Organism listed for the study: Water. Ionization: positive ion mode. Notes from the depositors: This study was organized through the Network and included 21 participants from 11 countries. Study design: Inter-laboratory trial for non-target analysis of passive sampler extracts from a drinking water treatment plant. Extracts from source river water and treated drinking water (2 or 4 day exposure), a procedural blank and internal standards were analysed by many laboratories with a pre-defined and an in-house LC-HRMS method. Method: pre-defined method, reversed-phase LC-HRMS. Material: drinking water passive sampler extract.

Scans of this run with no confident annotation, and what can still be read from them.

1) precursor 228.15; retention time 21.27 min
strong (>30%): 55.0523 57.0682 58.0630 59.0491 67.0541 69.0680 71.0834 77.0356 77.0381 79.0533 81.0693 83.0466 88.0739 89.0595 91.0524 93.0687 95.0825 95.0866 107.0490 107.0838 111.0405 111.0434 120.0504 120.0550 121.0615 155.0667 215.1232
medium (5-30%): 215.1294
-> By mass alone: 67.0541 C5H7+.

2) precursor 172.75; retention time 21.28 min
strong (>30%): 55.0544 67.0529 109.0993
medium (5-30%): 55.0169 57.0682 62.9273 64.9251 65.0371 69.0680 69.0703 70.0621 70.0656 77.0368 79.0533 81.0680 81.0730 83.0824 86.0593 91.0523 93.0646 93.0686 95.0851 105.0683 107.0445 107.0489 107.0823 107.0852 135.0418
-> Unknown.

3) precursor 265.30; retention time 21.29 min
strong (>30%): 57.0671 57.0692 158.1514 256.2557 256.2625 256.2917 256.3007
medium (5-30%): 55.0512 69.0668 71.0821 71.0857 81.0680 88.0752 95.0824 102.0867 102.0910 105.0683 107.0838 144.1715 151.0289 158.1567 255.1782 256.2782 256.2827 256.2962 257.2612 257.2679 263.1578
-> Unknown.

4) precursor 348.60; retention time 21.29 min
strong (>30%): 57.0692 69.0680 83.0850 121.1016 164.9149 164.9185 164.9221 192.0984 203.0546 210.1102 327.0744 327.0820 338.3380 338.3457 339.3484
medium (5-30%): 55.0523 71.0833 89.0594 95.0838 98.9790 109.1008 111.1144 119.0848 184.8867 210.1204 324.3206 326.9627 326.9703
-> By mass alone: 121.1016 C9H13+, 89.0594 C4H9O2+. Possible markers: 89.0594 (polyethylene glycol unit).

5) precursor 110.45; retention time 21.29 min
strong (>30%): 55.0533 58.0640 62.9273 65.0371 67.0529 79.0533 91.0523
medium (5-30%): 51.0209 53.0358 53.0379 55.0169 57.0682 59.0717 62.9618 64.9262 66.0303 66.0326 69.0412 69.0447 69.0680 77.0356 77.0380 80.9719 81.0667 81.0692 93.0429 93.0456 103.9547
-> Unassigned.

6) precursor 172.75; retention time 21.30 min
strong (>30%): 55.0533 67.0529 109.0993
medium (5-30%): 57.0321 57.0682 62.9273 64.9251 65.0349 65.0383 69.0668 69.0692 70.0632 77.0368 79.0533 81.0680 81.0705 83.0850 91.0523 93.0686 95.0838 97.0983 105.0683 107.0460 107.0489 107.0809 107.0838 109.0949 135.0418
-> Unassigned.

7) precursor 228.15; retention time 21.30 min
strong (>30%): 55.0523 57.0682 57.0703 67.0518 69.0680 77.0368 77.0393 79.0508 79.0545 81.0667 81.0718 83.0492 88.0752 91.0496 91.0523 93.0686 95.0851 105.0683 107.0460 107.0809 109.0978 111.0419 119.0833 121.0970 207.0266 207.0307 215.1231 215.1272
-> By mass alone: 121.0970 C4H13N2O2+, 95.0851 C7H11+, 79.0545 C6H7+, 57.0703 C4H9+.

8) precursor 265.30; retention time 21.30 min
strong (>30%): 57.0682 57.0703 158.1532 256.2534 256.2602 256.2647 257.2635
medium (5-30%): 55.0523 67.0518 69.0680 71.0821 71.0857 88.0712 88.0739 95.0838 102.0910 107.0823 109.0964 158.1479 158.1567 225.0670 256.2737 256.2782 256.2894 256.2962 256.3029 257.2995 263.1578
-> By mass alone: 57.0703 C4H9+.

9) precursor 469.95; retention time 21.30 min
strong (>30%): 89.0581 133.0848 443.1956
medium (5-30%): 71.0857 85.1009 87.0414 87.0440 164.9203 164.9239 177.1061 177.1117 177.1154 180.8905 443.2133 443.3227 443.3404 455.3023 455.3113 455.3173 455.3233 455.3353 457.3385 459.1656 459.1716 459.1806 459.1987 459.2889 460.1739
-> By mass alone: 87.0440 C4H7O2+, 85.1009 C6H13+, 71.0857 C5H11+.

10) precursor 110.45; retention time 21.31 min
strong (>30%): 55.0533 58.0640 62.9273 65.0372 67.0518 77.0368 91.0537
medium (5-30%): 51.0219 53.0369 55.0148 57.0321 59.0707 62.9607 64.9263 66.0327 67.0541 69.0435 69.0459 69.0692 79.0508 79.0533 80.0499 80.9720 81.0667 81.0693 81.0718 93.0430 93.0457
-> Unassigned.

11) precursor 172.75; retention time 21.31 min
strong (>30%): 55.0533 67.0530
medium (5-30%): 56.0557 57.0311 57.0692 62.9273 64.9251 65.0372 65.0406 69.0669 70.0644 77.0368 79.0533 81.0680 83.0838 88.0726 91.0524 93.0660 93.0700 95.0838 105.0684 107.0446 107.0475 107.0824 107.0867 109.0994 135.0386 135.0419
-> Not annotated.

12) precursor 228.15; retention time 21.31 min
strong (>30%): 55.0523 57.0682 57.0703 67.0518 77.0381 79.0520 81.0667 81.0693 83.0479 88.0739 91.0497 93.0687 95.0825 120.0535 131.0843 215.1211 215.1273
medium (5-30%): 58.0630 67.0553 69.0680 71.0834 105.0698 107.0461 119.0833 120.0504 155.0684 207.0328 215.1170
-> By mass alone: 105.0698 C8H9+, 57.0703 C4H9+.

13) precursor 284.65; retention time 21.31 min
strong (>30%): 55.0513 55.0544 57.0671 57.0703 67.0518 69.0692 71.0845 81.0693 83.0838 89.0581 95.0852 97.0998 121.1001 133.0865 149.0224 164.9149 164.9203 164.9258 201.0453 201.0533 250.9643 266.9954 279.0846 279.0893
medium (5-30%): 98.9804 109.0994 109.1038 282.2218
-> By mass alone: 57.0703 C4H9+, 55.0544 C4H7+.

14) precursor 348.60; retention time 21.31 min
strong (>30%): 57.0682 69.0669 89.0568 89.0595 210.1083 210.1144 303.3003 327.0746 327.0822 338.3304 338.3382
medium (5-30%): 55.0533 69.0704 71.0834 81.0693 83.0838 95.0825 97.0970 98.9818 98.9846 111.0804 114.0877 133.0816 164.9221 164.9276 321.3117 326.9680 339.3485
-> By mass alone: 111.0804 C7H11O+, 89.0595 C4H9O2+, 69.0704 C5H9+. Possible markers: 89.0595 (polyethylene glycol unit).

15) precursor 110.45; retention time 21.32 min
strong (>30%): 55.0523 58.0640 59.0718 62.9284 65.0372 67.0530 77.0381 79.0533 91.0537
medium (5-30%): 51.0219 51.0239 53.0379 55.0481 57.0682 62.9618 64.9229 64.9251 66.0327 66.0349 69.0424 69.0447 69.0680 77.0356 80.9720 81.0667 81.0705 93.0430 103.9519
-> No confident match or formula.

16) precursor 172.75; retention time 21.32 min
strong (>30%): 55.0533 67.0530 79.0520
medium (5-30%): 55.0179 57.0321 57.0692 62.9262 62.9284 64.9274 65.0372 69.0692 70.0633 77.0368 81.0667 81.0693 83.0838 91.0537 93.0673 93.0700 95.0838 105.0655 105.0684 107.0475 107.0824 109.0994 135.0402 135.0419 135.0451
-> No annotation.

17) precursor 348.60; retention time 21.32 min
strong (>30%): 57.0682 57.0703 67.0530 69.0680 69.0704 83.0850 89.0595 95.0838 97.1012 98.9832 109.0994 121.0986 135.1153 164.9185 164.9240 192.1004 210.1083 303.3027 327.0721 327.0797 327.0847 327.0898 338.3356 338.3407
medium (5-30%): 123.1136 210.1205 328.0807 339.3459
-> By mass alone: 97.1012 C7H13+, 89.0595 C4H9O2+, 69.0704 C5H9+, 57.0703 C4H9+. Possible markers: 89.0595 (polyethylene glycol unit).

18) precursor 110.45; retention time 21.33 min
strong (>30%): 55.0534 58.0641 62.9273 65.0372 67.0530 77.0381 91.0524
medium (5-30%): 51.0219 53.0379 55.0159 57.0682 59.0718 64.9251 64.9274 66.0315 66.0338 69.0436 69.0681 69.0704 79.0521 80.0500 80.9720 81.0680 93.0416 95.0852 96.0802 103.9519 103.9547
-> No annotation.

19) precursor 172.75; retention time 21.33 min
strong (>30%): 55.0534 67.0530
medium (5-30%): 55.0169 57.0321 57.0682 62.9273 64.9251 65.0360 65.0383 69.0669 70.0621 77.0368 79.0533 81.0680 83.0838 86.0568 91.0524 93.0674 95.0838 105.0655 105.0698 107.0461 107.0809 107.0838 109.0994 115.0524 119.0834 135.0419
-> Unassigned.
